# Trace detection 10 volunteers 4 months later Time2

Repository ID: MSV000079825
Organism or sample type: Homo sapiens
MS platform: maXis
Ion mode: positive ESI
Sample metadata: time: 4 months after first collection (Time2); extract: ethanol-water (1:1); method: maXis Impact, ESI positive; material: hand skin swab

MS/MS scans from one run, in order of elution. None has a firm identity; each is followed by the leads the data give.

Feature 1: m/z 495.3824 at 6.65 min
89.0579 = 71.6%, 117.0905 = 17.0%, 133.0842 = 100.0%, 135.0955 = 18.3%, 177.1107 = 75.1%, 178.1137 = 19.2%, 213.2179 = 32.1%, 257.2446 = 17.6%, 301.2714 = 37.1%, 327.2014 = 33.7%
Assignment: Tentative composition C26H55O8+. A better scan would help confirm this.
Possible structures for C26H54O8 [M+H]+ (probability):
- Dodecylheptaglycol, CCCCCCCCCCCCOCCOCCOCCOCCOCCOCCOCCO, p=24%
- CCCCCCCCCCCCC(O)COCCOCCOCCOCCOCCOCCO, p=4%
- CCCCCCCC(CCCC)OCCOCCOCCOCCOCCOCCOCCO, p=4%
- something else, p=68%
Peak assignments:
- 89.0579 = C4H9O2+
- 117.0905 = C6H13O2+
- 133.0842 = C6H13O3+
- 177.1107 = C8H17O4+
- 257.2446 = C16H33O2+
- 301.2714 = C18H37O3+
- 327.2014 = C14H31O8+

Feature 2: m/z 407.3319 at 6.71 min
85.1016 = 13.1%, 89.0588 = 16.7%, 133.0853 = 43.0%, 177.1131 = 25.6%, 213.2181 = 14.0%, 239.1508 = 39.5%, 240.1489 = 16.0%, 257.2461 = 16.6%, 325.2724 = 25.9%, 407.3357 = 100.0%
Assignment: Tentatively Laureth-5, CCCCCCCCCCCCOCCOCCOCCOCCOCCO or a related isomer (C22H46O6, [M+H]+). A better scan would help confirm this.
Possible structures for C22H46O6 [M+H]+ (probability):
- Laureth-5, CCCCCCCCCCCCOCCOCCOCCOCCOCCO, p=34%
- CCCC(C)CCCCCCCOCCOCCOCCOCCOCCO, p=4%
- CCCCCCCC(C)CCCOCCOCCOCCOCCOCCO, p=3%
- CC(C)CCCCCCCCCOCCOCCOCCOCCOCCO, p=3%
- something else, p=56%
Peak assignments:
- 85.1016 = C6H13+
- 239.1508 = C10H23O6+
- 257.2461 = C16H33O2+
- 325.2724 = C20H37O3+ (C2H10O3 lost)
- 407.3357 = C22H47O6+ precursor

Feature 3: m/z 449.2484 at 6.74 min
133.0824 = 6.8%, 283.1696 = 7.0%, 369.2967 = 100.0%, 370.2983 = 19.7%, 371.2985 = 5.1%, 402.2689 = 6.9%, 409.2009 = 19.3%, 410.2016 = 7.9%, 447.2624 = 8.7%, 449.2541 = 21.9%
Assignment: Likely 2-[2-(2-tetradecoxyethoxy)ethoxy]ethyl hydrogen sulfate, CCCCCCCCCCCCCCOCCOCCOCCOS(=O)(=O)O or a close isomer (C20H42O7S, [M+Na]+). Class: Organic sulfuric acids and derivatives. A better scan would help confirm this.
Possible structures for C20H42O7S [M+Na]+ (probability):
- 2-[2-(2-tetradecoxyethoxy)ethoxy]ethyl hydrogen sulfate, CCCCCCCCCCCCCCOCCOCCOCCOS(=O)(=O)O, p=72%
- something else, p=28%
Peak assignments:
- 369.2967 = C20H42NaO4+ (SO3 lost)
- 449.2541 = C20H42NaO7S+ precursor

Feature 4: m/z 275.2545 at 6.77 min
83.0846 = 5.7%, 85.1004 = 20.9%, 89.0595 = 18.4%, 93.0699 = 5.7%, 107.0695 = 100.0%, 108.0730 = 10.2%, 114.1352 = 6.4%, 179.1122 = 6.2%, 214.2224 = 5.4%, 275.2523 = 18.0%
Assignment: Tentatively 2-(2-dodecoxyethoxy)ethanol, CCCCCCCCCCCCOCCOCCO or a related isomer (C16H34O3, [M+H]+). A better scan would help confirm this.
Possible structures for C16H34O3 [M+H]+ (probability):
- 2-(2-dodecoxyethoxy)ethanol, CCCCCCCCCCCCOCCOCCO, p=61%
- something else, p=39%
Peak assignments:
- 83.0846 = C6H11+
- 85.1004 = C6H13+
- 93.0699 = C7H9+
- 107.0695 = C4H11O3+

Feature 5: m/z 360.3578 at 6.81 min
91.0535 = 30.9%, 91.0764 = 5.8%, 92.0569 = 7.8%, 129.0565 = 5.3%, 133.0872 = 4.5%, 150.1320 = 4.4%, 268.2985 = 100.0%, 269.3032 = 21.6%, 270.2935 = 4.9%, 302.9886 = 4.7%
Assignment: Tentatively Cetalkonium, CCCCCCCCCCCCCCCC[N+](C)(C)Cc1ccccc1 or a related isomer (C25H46N, [M]+). A better scan would help confirm this.
Possible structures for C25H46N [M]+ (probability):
- Cetalkonium, CCCCCCCCCCCCCCCC[N+](C)(C)Cc1ccccc1, p=55%
- something else, p=45%
Peak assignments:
- 91.0535 = C7H7+
- 268.2985 = C18H38N+ (C7H8 lost)

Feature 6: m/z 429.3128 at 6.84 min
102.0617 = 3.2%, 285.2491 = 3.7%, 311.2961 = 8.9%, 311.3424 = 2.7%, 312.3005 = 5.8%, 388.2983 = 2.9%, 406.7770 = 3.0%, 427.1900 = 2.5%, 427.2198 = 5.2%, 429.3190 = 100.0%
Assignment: Tentative composition C22H46NaO6+. This ion alone may not settle the call.

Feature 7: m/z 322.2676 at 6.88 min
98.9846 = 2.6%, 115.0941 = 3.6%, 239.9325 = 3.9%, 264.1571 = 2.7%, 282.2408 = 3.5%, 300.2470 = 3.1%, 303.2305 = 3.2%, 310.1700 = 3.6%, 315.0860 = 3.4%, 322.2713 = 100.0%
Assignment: Tentative composition C18H37NNaO2+. This ion alone may not settle the call.

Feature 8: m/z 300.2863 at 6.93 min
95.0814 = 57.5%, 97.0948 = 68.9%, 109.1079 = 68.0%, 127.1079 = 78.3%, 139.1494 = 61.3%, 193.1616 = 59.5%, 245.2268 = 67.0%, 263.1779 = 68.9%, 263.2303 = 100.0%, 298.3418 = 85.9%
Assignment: Tentative composition C18H38NO2+. A better scan would help confirm this. Much of the strong signal is not assigned to this ion.

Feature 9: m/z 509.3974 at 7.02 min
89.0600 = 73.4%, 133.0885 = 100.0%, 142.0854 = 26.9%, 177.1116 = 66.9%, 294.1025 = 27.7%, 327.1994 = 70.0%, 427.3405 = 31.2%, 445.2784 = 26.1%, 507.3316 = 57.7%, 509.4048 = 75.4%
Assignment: Tentative composition C27H57O8+. A better scan would help confirm this. Much of the strong signal is not assigned to this ion.

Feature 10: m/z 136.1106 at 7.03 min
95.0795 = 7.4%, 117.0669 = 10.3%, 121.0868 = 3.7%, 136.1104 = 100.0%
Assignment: Tentative composition C9H14N+. A better scan would help confirm this.

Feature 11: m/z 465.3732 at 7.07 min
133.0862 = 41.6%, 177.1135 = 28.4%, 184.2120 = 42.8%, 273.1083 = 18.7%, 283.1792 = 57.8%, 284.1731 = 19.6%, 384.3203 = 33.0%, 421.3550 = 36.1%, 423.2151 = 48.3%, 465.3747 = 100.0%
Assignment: Tentative composition C25H53O7+. A better scan would help confirm this. Much of the strong signal is not assigned to this ion.

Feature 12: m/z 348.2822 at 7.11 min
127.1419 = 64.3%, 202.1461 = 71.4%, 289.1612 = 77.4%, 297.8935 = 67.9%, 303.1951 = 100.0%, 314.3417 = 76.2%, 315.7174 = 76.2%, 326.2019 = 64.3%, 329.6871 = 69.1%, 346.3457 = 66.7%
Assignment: Tentative composition C20H39NNaO2+. This ion alone may not settle the call.

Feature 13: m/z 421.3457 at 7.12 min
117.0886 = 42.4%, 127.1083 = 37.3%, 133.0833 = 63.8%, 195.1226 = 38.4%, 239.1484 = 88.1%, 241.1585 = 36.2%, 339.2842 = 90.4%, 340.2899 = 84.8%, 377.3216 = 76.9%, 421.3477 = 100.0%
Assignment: Tentative composition C23H49O6+. A better scan would help confirm this. Much of the strong signal is not assigned to this ion.

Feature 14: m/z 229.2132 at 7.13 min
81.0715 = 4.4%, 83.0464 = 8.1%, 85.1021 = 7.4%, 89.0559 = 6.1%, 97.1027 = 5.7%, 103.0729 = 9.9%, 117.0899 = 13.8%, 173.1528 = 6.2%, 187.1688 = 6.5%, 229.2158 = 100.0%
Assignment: Tentative composition C14H29O2+. A better scan would help confirm this.

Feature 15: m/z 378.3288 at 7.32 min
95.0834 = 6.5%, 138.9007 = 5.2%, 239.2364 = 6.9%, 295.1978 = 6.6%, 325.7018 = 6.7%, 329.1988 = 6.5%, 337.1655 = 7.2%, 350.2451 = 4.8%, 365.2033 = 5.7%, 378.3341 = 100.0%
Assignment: Tentative composition C22H45NNaO2+. This ion alone may not settle the call.

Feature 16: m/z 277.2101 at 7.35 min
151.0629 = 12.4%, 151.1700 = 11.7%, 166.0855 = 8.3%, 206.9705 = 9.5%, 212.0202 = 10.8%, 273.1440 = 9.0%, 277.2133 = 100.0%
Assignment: Composition C16H30NaO2+; not identified further. This ion alone may not settle the call.

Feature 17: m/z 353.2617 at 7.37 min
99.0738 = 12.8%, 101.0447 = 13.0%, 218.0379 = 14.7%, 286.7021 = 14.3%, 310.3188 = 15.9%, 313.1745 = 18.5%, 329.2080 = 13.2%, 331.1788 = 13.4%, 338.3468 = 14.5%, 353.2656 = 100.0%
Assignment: Tentative composition C19H38NaO4+. This ion alone may not settle the call. Much of the strong signal is not assigned to this ion.

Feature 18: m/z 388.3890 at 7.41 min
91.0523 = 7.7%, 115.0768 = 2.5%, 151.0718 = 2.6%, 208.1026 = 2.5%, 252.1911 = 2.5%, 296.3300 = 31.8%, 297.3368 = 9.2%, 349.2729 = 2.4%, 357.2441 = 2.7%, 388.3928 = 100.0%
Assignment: Tentatively N-Benzyldimethylstearyl ammonium, CCCCCCCCCCCCCCCCCC[N+](C)(C)Cc1ccccc1 or a related isomer (C27H50N, [M]+).
Possible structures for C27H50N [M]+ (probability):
- N-Benzyldimethylstearyl ammonium, CCCCCCCCCCCCCCCCCC[N+](C)(C)Cc1ccccc1, p=58%
- something else, p=42%
Peak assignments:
- 91.0523 = C7H7+
- 296.3300 = C20H42N+ (C7H8 lost)
- 388.3928 = C27H50N+ precursor

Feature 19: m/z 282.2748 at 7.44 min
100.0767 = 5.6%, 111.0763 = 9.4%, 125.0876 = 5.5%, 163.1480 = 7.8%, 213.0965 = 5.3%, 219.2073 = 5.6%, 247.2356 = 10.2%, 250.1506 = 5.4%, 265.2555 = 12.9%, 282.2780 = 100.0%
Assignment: Tentative composition C18H36NO+. A better scan would help confirm this.

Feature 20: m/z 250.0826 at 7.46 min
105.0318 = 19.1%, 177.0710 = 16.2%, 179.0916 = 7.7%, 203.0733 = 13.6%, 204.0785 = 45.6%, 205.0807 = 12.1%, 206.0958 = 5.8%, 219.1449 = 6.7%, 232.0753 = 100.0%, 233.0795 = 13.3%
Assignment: [M+H]+ of C16H11NO2; best candidate, uncertain: 2-Cyano-3,3-diphenylacrylic acid, N#CC(C(=O)O)=C(c1ccccc1)c1ccccc1.
Possible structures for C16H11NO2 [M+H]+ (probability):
- 2-Cyano-3,3-diphenylacrylic acid, N#CC(C(=O)O)=C(c1ccccc1)c1ccccc1, p=64%
- something else, p=36%
Peak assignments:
- 105.0318 = C7H5O+
- 177.0710 = C14H9+ (C2H3NO2 lost)
- 204.0785 = C15H10N+ (CH2O2 lost)
- 206.0958 = C15H12N+ (CO2 lost)
- 232.0753 = C16H10NO+ (H2O lost)

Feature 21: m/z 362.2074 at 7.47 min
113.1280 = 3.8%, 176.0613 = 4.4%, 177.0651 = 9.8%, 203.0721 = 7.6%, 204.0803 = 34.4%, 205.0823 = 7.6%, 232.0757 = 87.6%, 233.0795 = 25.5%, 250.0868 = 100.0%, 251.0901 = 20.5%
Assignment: Likely Octocrylene, CCCCC(CC)COC(=O)C(C#N)=C(c1ccccc1)c1ccccc1 (C24H27NO2, [M+H]+).
Possible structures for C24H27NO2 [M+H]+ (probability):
- Octocrylene, CCCCC(CC)COC(=O)C(C#N)=C(c1ccccc1)c1ccccc1, p=78%
- something else, p=22%
Peak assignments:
- 204.0803 = C15H10N+ from *C(C#N)=C(c1ccccc1)c1ccccc1
- 232.0757 = C16H10NO+ from *C(=O)C(C#N)=C(c1ccccc1)c1ccccc1
- 250.0868 = C16H12NO2+ from *OC(=O)C(C#N)=C(c1ccccc1)c1ccccc1

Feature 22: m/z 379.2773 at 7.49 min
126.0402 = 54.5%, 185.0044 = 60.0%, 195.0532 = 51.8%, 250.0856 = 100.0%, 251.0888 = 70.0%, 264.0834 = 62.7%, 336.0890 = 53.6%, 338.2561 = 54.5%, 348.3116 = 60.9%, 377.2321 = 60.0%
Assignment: Tentative composition C21H40NaO4+. This ion alone may not settle the call.

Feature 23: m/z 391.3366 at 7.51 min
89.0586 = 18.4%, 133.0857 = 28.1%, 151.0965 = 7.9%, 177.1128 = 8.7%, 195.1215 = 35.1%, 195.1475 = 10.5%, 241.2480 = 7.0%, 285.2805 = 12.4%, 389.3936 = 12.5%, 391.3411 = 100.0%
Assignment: Tentative composition C22H47O5+. A better scan would help confirm this.

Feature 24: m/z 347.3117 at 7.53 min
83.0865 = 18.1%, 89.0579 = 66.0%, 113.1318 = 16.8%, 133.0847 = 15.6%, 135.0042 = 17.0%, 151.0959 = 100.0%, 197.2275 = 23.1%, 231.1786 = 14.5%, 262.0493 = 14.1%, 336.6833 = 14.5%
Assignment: Tentatively 2-[2-(2-tetradecoxyethoxy)ethoxy]ethanol, CCCCCCCCCCCCCCOCCOCCOCCO or a related isomer (C20H42O4, [M+H]+). Class: Organooxygen compounds. A better scan would help confirm this.
Possible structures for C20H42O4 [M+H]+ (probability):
- 2-[2-(2-tetradecoxyethoxy)ethoxy]ethanol, CCCCCCCCCCCCCCOCCOCCOCCO, p=56%
- something else, p=44%
Peak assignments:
- 83.0865 = C6H11+
- 113.1318 = C8H17+
- 151.0959 = C6H15O4+
- 197.2275 = C14H29+

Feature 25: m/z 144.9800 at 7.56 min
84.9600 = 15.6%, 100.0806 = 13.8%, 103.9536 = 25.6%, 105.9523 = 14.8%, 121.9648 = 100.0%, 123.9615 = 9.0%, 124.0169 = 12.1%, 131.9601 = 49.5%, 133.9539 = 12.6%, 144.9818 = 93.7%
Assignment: Likely inorganic or metal-containing ion.

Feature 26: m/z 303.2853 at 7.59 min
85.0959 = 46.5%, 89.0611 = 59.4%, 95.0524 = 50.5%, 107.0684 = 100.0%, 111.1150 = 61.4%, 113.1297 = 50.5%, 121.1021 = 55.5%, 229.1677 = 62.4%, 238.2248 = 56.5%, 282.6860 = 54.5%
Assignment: Tentative composition C18H39O3+. A better scan would help confirm this.

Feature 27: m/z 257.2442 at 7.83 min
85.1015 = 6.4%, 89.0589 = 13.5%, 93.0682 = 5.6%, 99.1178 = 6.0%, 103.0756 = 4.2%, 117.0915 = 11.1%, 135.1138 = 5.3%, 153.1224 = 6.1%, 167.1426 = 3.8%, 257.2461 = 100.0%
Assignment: Composition C16H33O2+; not identified further. A better scan would help confirm this.

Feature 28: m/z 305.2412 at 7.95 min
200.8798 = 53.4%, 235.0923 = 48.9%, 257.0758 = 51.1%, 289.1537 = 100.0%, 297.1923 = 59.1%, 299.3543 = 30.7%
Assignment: Composition C18H34NaO2+; not identified further. This ion alone may not settle the call.

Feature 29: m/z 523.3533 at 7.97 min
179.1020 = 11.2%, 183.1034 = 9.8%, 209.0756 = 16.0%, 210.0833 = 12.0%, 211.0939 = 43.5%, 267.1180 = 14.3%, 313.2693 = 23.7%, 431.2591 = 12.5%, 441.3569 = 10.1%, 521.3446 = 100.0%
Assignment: Tentative composition C28H52NaO7+. This ion alone may not settle the call.

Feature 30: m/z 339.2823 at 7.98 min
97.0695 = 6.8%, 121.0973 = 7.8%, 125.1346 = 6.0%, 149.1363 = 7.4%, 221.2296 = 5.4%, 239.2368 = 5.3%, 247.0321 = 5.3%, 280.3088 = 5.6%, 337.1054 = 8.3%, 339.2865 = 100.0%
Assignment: Tentative composition C19H40NaO3+. This ion alone may not settle the call.

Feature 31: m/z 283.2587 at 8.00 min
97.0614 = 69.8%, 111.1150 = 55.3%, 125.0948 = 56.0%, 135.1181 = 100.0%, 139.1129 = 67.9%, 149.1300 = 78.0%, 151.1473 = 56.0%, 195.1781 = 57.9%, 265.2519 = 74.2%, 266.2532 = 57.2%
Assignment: Tentative composition C18H35O2+. A better scan would help confirm this.
Peak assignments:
- 111.1150 = C8H15+
- 125.0948 = C8H13O+
- 135.1181 = C10H15+
- 139.1129 = C9H15O+
- 151.1473 = C11H19+
- 265.2519 = C18H33O+ (H2O lost)

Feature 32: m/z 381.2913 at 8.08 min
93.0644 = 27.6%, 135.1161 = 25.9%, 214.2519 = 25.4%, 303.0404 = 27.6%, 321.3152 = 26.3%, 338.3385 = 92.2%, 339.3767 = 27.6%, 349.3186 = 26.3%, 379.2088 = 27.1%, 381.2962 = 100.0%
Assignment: Tentative composition C21H42NaO4+. This ion alone may not settle the call.

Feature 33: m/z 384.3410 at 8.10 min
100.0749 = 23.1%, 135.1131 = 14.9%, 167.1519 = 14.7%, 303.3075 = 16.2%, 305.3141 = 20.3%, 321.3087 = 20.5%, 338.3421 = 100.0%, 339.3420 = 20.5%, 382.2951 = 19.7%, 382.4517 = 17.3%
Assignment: Tentative composition C23H46NO3+. A better scan would help confirm this.

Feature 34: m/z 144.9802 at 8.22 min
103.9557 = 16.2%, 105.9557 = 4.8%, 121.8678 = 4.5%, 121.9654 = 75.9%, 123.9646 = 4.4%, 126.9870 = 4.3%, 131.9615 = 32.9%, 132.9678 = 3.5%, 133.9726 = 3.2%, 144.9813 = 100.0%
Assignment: Likely inorganic or metal-containing ion.
